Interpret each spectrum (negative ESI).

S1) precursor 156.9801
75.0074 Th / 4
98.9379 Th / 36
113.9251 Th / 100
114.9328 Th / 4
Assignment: Likely inorganic or metal-containing ion. Elutes at 767 s. Collision energy 30.

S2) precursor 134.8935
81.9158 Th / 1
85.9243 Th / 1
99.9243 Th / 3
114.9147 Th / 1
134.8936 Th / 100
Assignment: Likely inorganic or metal-containing ion. Elutes at 767 s. Collision energy 30.

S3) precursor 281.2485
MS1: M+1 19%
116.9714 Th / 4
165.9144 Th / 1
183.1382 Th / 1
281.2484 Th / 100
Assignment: Likely inorganic or metal-containing ion. This scan alone may not settle the call. Elutes at 766 s. Collision energy 30.

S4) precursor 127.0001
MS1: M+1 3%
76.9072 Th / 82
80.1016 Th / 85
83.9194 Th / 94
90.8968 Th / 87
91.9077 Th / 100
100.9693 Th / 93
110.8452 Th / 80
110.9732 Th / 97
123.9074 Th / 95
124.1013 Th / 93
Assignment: Likely inorganic or metal-containing ion. Elutes at 765 s. Collision energy 30.

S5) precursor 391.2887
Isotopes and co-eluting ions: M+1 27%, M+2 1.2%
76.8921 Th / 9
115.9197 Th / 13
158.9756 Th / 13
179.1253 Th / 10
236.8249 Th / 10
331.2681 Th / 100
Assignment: Precursor loses C2H4O2 to 331.2681. Ranked ion formulas (unconfirmed): C21H43O4S- (51% of fragment height). Elutes at 765 s. Collision energy 30.

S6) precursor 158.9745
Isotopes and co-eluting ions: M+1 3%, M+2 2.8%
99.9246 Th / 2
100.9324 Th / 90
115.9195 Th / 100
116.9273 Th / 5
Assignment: Likely inorganic or metal-containing ion. Elutes at 762 s. Collision energy 30.

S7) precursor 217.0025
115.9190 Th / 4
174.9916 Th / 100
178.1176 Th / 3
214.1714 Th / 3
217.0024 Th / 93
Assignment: Ion formula probably C7H6ClN2O4-. Elutes at 773 s. Collision energy 30.
Fragment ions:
m/z 174.9916 C5H4ClN2O3-
m/z 217.0024 precursor

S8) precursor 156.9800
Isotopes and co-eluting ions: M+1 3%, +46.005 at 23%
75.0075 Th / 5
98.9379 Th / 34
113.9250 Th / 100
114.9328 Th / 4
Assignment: Likely inorganic or metal-containing ion. Elutes at 764 s. Collision energy 30.

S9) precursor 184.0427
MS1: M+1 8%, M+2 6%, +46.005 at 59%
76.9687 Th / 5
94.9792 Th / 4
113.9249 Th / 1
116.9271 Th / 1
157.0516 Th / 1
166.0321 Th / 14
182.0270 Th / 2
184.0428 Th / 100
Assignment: Precursor loses H2O to 166.0321. Elutes at 765 s. Collision energy 30.

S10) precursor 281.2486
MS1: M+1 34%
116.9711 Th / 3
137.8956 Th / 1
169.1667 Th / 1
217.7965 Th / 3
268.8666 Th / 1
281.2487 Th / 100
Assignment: Likely inorganic or metal-containing ion. This scan alone may not settle the call. Elutes at 768 s. Collision energy 30.

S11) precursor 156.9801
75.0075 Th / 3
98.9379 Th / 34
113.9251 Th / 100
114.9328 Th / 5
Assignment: Likely inorganic or metal-containing ion. The spectrum may be mixed. Elutes at 770 s. Collision energy 30.

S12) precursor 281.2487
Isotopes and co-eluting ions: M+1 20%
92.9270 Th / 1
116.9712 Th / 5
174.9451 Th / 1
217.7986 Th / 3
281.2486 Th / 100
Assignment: Ion formula probably C18H33O2-. Elutes at 771 s. Collision energy 30.

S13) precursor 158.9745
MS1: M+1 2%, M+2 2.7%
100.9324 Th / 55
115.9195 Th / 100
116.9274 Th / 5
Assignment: Likely inorganic or metal-containing ion. Elutes at 771 s. Collision energy 30.

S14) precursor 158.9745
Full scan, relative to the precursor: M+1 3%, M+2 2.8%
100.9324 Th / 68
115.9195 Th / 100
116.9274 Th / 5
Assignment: Likely inorganic or metal-containing ion. Elutes at 767 s. Collision energy 30.

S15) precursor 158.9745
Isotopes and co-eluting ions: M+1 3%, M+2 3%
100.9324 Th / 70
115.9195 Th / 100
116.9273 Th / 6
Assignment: Likely inorganic or metal-containing ion. Elutes at 769 s. Collision energy 30.

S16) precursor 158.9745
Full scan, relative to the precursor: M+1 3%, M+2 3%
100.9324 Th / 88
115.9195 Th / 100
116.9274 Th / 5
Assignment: Likely inorganic or metal-containing ion. Elutes at 764 s. Collision energy 30.

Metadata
Sample origin: Homo sapiens
Acquired on: Thermo Q Exactive HF hybrid Orbitrap
Mass range: lowmz
Treatment: fatty acid supplementation
Time: 12 days
Genotype: HADHA mutant
Method: reversed phase C18, negative mode
Material: iPSC-derived cardiomyocytes
Dataset: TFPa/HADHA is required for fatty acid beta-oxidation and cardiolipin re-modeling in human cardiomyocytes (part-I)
